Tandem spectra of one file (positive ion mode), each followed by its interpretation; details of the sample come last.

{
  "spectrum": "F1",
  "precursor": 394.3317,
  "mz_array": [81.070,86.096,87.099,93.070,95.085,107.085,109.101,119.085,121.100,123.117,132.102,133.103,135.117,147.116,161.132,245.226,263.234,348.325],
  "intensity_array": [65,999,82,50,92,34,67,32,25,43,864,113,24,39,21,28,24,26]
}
A weak lead: FA 18:2 amide of leucine, C24H43NO3, [M+H]+. Estimated probability 0.64. RT 8.0 min.
Assigned peaks: 132.102 C6H14NO2+; 123.117 C9H15+; 109.101 C8H13+; 95.085 C7H11+; 93.070 C7H9+; 86.096 C5H12N+; 81.070 C6H9+

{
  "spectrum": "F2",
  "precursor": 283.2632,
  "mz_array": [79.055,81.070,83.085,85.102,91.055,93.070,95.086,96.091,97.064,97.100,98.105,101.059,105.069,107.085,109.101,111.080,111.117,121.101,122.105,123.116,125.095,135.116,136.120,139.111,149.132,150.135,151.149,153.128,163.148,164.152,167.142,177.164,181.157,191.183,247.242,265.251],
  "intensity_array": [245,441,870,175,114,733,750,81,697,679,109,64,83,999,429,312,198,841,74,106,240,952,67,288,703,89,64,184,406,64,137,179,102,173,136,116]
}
Likely formula C18H34O2 ([M+H]+, ion C18H35O2+). Class: Fatty Acyls. Estimated probability 0.86. RT 8.5 min.
Assigned peaks: 265.251 C18H33O+ (H2O lost); 247.242 C18H31+ (2 H2O lost); 167.142 C11H19O+; 153.128 C10H17O+; 151.149 C11H19+; 149.132 C11H17+; 139.111 C9H15O+; 135.116 C10H15+; 125.095 C8H13O+; 123.116 C9H15+; 121.101 C9H13+; 111.117 C8H15+; 111.080 C7H11O+; 109.101 C8H13+; 107.085 C8H11+; 105.069 C8H9+; 101.059 C5H9O2+; 97.100 C7H13+; 97.064 C6H9O+; 95.086 C7H11+; 93.070 C7H9+; 91.055 C7H7+; 85.102 C6H13+; 83.085 C6H11+; 81.070 C6H9+; 79.055 C6H7+

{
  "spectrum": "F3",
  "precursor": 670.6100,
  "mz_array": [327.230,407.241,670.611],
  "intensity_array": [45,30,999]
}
A weak lead: Cer 42:2;O2, C42H81NO3, [M+Na]+. Another ion of the same compound would help confirm this. Estimated probability 0.57. RT 8.6 min.

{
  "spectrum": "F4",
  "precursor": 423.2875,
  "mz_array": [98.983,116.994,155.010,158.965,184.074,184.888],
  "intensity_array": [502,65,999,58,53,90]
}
A weak lead: LPA O-18:1, C21H43O6P, [M+H]+. Estimated probability 0.70. RT 8.7 min.
Assigned peaks: 155.010 C3H8O5P+; 98.983 H4O4P+

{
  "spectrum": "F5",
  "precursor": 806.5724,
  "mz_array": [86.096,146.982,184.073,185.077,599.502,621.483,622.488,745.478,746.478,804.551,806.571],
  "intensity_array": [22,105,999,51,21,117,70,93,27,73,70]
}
Likely the lipid PC 38:6 (C46H80NO8P, [M+H]+). Estimated probability 0.79. RT 9.5 min.
Assigned peaks: 806.571 C46H81NO8P+ (precursor); 621.483 C34H70O7P+; 184.073 C5H15NO4P+

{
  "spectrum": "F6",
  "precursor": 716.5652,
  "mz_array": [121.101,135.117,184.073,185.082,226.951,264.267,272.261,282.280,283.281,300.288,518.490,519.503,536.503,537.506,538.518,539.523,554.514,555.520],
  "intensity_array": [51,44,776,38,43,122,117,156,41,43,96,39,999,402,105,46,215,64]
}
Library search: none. No confident formula. Losses from the precursor: C6H12O6 to 536.503. Small ions: 121.101 C9H13+. RT 9.6 min.

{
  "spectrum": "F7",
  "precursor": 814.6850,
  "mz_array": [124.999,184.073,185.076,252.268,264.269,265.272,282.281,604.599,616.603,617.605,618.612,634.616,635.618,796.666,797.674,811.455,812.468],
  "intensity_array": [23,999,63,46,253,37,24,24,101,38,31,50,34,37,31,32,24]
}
Likely the lipid SM 42:2;O2 (C47H93N2O6P, [M+H]+). What was isolated is the M+1 isotope of that ion. Estimated probability 0.72. RT 9.8 min.

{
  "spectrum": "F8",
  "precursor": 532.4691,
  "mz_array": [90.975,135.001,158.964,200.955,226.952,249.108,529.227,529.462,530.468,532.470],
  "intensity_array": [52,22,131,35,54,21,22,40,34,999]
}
Ion formula C32H63NNaO3+; adduct and structure open. Another ion of the same compound would help confirm this. RT 10.4 min.

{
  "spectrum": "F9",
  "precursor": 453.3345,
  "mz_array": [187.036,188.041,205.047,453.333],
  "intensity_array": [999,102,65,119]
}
Tentative composition C28H46NaO3+. Estimated probability 0.58. RT 10.4 min.
Assigned peaks: 453.333 C28H46NaO3+ (precursor); 187.036 C9H8NaO3+
Ranked candidates for C28H46O3 [M+Na]+: Cc1c(O)cc2c(c1C=O)OC(C)(CCCC(C)CCCC(C)CCCC(C)C)CC2, p=11%; Cc1cc(O)c(C=O)c2c1OC(C)(CCCC(C)CCCC(C)CCCC(C)C)CC2, p=10%; CC(=O)c1c(O)ccc2c1OC(C)(CCCC(C)CCCC(C)CCCC(C)C)CC2, p=6%; CC(=O)c1cc2c(cc1O)OC(C)(CCCC(C)CCCC(C)CCCC(C)C)CC2, p=4%; other, p=69%

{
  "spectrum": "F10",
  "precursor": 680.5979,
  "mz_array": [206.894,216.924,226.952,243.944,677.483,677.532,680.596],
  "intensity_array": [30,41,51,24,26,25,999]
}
Reads as inorganic or metal-containing ion. Estimated probability 0.65. RT 10.5 min.

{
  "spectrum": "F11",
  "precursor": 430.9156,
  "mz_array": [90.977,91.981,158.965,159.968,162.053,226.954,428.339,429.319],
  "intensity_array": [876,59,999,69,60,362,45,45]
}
Likely salt cluster ion: C6H6O12Na7+. Estimated probability 0.84. RT 11.6 min.

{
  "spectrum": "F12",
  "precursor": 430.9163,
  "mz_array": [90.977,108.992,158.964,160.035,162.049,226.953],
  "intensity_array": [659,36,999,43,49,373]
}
Likely salt cluster ion: C6H6O12Na7+. Estimated probability 0.84. RT 12.1 min.

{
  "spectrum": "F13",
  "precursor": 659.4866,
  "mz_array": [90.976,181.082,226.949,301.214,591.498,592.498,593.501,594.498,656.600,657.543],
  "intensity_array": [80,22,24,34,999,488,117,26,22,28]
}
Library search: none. Candidate ion formulas, none certain: C37H69N2NaO4P+ 0.22. RT 12.1 min.

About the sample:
Organism: Kyphosus
Instrument: maXis
Material: gut digesta
Extract: 50% MeOH/H2O
Method: polar C18, ESI positive, DDA, maXis HD
Gut section: midgut 1
Project: Fishgut Samples from Kona June 2019
Keywords: fish, gut, GI tract, pyloric caecum, stomach
